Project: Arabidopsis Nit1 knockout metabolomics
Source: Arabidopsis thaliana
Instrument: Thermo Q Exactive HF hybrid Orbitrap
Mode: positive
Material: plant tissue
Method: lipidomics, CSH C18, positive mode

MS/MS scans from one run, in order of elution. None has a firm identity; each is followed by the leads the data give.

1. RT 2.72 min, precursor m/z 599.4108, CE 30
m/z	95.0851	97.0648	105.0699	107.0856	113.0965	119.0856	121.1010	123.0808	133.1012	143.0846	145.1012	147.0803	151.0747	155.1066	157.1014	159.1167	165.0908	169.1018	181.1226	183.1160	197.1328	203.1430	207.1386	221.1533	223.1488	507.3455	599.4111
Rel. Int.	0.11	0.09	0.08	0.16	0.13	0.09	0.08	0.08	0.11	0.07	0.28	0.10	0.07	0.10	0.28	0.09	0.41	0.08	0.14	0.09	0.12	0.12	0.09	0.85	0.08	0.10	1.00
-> Fragments with one fitting formula: 157.1014 C12H13+, 155.1066 C9H15O2+, 147.0803 C10H11O+, 145.1012 C11H13+, 133.1012 C10H13+, 119.0856 C9H11+, 113.0965 C7H13O+, 107.0856 C8H11+.

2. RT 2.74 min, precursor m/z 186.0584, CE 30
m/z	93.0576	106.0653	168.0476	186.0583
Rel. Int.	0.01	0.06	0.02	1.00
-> Losses from the precursor: H2O to 168.0476. Best ion formula, uncertain: C8H12NO2S+. This spectrum alone may not be enough to confirm it. (p = 0.81)

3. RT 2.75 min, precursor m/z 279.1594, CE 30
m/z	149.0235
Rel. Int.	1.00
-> [M+H]+ of C16H22O4; a weak lead is Dibutyl phthalate, CCCCOC(=O)c1ccccc1C(=O)OCCCC or something close to it. Class: Benzene and substituted derivatives. (p = 0.61).
Candidates for C16H22O4 [M+H]+, with the chance of each: 48% Dibutyl phthalate, CCCCOC(=O)c1ccccc1C(=O)OCCCC | 6% Diisobutyl phthalate, CC(C)COC(=O)c1ccccc1C(=O)OCC(C)C | 5% Octyl hydrogen phthalate, CCCCCCCCOC(=O)c1ccccc1C(=O)O | 41% something else

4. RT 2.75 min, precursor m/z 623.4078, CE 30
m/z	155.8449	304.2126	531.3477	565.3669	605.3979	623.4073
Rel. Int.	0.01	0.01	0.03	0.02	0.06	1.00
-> Losses from the precursor: H2O to 605.3979. Likely formula C40H56O4 ([M+Na]+, ion C40H56NaO4+). Class: Prenol lipids. (p = 0.90).
Candidates for C40H56O4 [M+Na]+, with the chance of each: 12% 9'-cis-neoxanthin, CC(C=C=C1C(C)(C)CC(O)CC1(C)O)=CC=CC(C)=CC=CC=C(C)C=CC=C(C)C=CC12OC1(C)CC(O)CC2(C)C | 5% CC(=O)CC(O)CC(C)=C(C)CC(=O)C(C)=CC=CC(C)=CC=CC=C(C)C=CC=C(C)C=CC1=C(C)CC(O)CC1(C)C (in silico) | 3% capsorubin, CC(C=CC=C(C)C=CC(=O)C1(C)CC(O)CC1(C)C)=CC=CC=C(C)C=CC=C(C)C=CC(=O)C1(C)CC(O)CC1(C)C | 80% something else

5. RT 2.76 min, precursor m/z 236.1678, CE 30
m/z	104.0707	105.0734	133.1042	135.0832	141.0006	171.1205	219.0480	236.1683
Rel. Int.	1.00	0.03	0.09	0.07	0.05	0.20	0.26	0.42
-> Ranked ion formulas (unconfirmed): C11H26NO2S+, score 0.78. If right, neutral C11H25NO2S, [M+H]+. Assuming C11H26NO2S+: fragment formulas: 171.1205 C10H19S+, 104.0707 C4H10NO2+.

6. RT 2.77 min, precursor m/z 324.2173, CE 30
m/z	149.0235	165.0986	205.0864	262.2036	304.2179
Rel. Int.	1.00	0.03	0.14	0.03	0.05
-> Likely formula C18H26O4 ([M+NH4]+, ion C18H30NO4+). Class: Benzene and substituted derivatives. (p = 0.96).
Candidates for C18H26O4 [M+NH4]+, with the chance of each: 13% 1-O-butyl 2-O-hexyl benzene-1,2-dicarboxylate, CCCCCCOC(=O)c1ccccc1C(=O)OCCCC | 87% something else

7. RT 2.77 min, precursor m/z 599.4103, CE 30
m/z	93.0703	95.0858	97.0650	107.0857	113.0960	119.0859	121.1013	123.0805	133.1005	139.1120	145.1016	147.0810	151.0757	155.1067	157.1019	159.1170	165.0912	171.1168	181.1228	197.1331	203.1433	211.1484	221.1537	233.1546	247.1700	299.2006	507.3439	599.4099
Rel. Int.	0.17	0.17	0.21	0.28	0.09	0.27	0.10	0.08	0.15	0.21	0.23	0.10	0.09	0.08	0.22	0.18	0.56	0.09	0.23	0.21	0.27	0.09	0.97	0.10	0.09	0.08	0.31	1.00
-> Fragments with one fitting formula: 165.0912 C10H13O2+, 159.1170 C12H15+, 145.1016 C11H13+, 139.1120 C9H15O+, 119.0859 C9H11+, 107.0857 C8H11+, 97.0650 C6H9O+, 95.0858 C7H11+.

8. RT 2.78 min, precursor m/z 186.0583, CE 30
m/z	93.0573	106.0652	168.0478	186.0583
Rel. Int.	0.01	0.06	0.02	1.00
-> Losses from the precursor: H2O to 168.0478. Best ion formula, uncertain: C8H12NO2S+. This spectrum alone may not be enough to confirm it. (p = 0.74)

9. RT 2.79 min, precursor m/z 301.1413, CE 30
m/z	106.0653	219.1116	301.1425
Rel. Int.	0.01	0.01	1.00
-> The ion is C16H22NaO4+. Another ion of the same compound would help confirm this.

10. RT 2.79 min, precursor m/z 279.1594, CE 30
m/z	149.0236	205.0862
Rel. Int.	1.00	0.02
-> [M+H]+ of C16H22O4; a weak lead is Dibutyl phthalate, CCCCOC(=O)c1ccccc1C(=O)OCCCC or something close to it. Class: Benzene and substituted derivatives. (p = 0.63).
Candidates for C16H22O4 [M+H]+, with the chance of each: 48% Dibutyl phthalate, CCCCOC(=O)c1ccccc1C(=O)OCCCC | 7% Diisobutyl phthalate, CC(C)COC(=O)c1ccccc1C(=O)OCC(C)C | 6% Octyl hydrogen phthalate, CCCCCCCCOC(=O)c1ccccc1C(=O)O | 3% Butyl isobutyl phthalate, CCCCOC(=O)c1ccccc1C(=O)OCC(C)C | 36% something else

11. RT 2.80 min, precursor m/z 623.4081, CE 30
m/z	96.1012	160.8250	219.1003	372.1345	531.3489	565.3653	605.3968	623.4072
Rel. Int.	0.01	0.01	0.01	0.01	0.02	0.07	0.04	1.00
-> Losses from the precursor: H2O to 605.3968. Main product ions: 605.3968 C40H54NaO3+, 565.3653 C37H50NaO3+, 531.3489 C35H47O4+. Likely formula C40H56O4 ([M+Na]+, ion C40H56NaO4+). Class: Prenol lipids. (p = 0.87).
Candidates for C40H56O4 [M+Na]+, with the chance of each: 12% 9'-cis-neoxanthin, CC(C=C=C1C(C)(C)CC(O)CC1(C)O)=CC=CC(C)=CC=CC=C(C)C=CC=C(C)C=CC12OC1(C)CC(O)CC2(C)C | 5% CC(=O)CC(O)CC(C)=C(C)CC(=O)C(C)=CC=CC(C)=CC=CC=C(C)C=CC=C(C)C=CC1=C(C)CC(O)CC1(C)C (in silico) | 3% capsorubin, CC(C=CC=C(C)C=CC(=O)C1(C)CC(O)CC1(C)C)=CC=CC=C(C)C=CC=C(C)C=CC(=O)C1(C)CC(O)CC1(C)C | 80% something else

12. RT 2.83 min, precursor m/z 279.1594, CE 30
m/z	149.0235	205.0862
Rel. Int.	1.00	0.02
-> [M+H]+ of C16H22O4; a weak lead is Dibutyl phthalate, CCCCOC(=O)c1ccccc1C(=O)OCCCC or something close to it. Class: Benzene and substituted derivatives. (p = 0.61).
Candidates for C16H22O4 [M+H]+, with the chance of each: 48% Dibutyl phthalate, CCCCOC(=O)c1ccccc1C(=O)OCCCC | 6% Diisobutyl phthalate, CC(C)COC(=O)c1ccccc1C(=O)OCC(C)C | 5% Octyl hydrogen phthalate, CCCCCCCCOC(=O)c1ccccc1C(=O)O | 4% Butyl isobutyl phthalate, CCCCOC(=O)c1ccccc1C(=O)OCC(C)C | 37% something else

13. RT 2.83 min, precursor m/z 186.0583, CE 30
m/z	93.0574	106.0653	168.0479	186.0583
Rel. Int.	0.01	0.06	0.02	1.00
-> Losses from the precursor: H2O to 168.0479. Best ion formula, uncertain: C8H12NO2S+. This spectrum alone may not be enough to confirm it. (p = 0.81)

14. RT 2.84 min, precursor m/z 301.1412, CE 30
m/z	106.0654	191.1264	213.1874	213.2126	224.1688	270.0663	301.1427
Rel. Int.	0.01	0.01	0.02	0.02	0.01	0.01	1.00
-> The ion is C16H22NaO4+. Another ion of the same compound would help confirm this.

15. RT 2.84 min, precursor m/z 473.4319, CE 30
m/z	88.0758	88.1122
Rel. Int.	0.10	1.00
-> Fragments with one fitting formula: 88.1122 C5H14N+, 88.0758 C4H10NO+. Ranked ion formulas (unconfirmed): C27H57N2O4+, score 0.83.

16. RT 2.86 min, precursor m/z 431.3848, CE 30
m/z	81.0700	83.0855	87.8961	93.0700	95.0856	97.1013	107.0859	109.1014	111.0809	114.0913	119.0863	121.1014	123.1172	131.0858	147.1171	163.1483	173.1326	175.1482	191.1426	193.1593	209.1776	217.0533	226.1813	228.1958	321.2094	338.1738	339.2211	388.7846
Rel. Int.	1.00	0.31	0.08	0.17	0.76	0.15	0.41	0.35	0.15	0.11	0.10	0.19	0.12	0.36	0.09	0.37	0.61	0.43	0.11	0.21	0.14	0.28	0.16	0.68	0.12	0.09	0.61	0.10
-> Ranked ion formulas (unconfirmed): C24H51N2O4+, score 0.76. Assuming C24H51N2O4+: fragment formulas: 228.1958 C13H26NO2+, 175.1482 C13H19+, 173.1326 C13H17+, 107.0859 C8H11+, 95.0856 C7H11+, 81.0700 C6H9+.

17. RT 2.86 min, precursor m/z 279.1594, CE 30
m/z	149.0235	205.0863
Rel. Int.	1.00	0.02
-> [M+H]+ of C16H22O4; a weak lead is Dibutyl phthalate, CCCCOC(=O)c1ccccc1C(=O)OCCCC or something close to it. Class: Benzene and substituted derivatives. (p = 0.62).
Candidates for C16H22O4 [M+H]+, with the chance of each: 48% Dibutyl phthalate, CCCCOC(=O)c1ccccc1C(=O)OCCCC | 7% Diisobutyl phthalate, CC(C)COC(=O)c1ccccc1C(=O)OCC(C)C | 6% Octyl hydrogen phthalate, CCCCCCCCOC(=O)c1ccccc1C(=O)O | 3% Butyl isobutyl phthalate, CCCCOC(=O)c1ccccc1C(=O)OCC(C)C | 36% something else

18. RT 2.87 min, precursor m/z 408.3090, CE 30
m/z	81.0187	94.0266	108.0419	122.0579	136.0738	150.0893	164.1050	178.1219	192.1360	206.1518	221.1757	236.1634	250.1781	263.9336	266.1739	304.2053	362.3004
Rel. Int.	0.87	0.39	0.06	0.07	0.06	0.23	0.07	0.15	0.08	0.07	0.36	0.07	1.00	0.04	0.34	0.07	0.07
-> Ranked ion formulas (unconfirmed): C22H43NNaO4+, score 0.17.

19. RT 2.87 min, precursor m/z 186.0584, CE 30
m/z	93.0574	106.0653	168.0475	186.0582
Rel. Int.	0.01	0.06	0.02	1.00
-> Losses from the precursor: H2O to 168.0475. Best ion formula, uncertain: C8H12NO2S+. This spectrum alone may not be enough to confirm it. (p = 0.82)
